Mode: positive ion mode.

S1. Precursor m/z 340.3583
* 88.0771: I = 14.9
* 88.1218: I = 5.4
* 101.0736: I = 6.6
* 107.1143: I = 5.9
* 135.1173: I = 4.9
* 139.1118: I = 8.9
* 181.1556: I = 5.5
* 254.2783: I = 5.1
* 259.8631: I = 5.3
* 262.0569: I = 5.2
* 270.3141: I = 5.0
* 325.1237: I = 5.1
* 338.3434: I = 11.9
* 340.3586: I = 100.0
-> Ion formula probably C22H46NO+. A better scan would help confirm this. Retention 568 s.

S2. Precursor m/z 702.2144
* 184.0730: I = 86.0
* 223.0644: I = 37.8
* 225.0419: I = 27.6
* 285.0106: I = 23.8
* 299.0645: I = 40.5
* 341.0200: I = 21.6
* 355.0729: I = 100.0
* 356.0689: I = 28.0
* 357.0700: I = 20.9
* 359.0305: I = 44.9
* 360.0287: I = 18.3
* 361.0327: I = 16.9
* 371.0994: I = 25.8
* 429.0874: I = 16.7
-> Reads as siloxane background ion. (p = 0.95). Retention 571 s.

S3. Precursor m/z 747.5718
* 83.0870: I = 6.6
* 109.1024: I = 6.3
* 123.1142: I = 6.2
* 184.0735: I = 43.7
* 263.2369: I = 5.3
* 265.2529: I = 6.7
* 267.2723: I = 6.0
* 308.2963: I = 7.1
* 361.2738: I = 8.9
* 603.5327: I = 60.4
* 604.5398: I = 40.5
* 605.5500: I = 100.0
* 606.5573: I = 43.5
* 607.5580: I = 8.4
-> Ion formula probably C41H81NO8P+. Class: Glycerophospholipids. The selected precursor is its M+1 isotope peak. (p = 0.78). Retention 574 s.

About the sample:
Species: Homo sapiens
MS platform: maXis
Study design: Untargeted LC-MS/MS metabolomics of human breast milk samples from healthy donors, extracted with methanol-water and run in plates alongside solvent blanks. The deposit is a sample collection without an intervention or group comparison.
Extract: methanol-water (4:1)
Material: breast milk
Clinical group: healthy
Method: positive ESI, C18 RP-UPLC, maXis Impact, 5 uL injection
